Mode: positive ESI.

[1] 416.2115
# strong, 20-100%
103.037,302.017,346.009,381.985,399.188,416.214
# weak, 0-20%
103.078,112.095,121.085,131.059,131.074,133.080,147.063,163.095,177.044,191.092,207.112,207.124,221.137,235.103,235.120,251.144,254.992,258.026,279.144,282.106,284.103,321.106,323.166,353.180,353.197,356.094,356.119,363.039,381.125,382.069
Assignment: Neutral losses: NH3 to 399.188. Fragments with one fitting formula: 121.085 C5H13O3+. Observed at 0.3 min.

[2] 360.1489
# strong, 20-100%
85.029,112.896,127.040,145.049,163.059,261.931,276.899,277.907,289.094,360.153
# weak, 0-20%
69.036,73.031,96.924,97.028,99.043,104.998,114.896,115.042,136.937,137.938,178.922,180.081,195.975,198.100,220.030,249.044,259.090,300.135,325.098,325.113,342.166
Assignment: The ion is C12H26NO11+. Observed at 0.4 min.

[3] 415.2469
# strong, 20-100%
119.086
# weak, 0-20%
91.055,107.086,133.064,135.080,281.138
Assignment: Tentative formulas, best first: C25H35O5+ (score 0.56, explains 88%). Under C25H35O5+: assigned ions: 281.138 C15H21O5+, 135.080 C9H11O+, 119.086 C9H11+, 107.086 C8H11+. Observed at 0.7 min.

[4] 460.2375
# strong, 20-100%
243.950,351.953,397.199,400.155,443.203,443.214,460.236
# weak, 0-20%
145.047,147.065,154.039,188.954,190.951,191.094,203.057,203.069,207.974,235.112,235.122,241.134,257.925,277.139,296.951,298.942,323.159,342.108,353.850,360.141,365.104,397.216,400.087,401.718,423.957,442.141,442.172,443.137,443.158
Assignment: Neutral losses: NH3 to 443.214. Observed at 0.3 min.

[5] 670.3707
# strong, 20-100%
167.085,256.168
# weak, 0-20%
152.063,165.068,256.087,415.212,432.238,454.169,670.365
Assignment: Tentative formulas, best first: C34H57NO10P+ (score 0.12, explains 100%). Observed at 0.6 min.

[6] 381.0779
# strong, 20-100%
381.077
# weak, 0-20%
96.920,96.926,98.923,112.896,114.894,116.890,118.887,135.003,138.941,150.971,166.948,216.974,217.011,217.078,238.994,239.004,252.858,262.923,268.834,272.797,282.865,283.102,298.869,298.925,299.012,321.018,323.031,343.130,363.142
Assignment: Tentative composition C12H22KO11+. This ion alone may not settle the call. Observed at 0.4 min.

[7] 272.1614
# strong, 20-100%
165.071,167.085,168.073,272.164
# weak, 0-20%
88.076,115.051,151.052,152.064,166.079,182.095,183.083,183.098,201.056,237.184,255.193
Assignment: Fragments with one fitting formula: 88.076 C4H10NO+. Tentative formulas, best first: C17H22NO2+ (score 0.28, explains 36%). Observed at 0.5 min.

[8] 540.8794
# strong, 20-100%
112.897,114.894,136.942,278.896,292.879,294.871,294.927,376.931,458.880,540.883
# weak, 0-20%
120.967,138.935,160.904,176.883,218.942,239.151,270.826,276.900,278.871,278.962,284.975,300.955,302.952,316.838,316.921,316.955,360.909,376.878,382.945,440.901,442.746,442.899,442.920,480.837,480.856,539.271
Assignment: Reads as inorganic or metal-containing ion. (p = 0.80). Observed at 0.4 min.

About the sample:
Species: Homo sapiens
Sample: material: plasma; clinical group: control
Title: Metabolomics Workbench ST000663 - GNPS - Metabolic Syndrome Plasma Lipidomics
Tags: Metabolomics Workbench, ST000663, MS analysis
Repository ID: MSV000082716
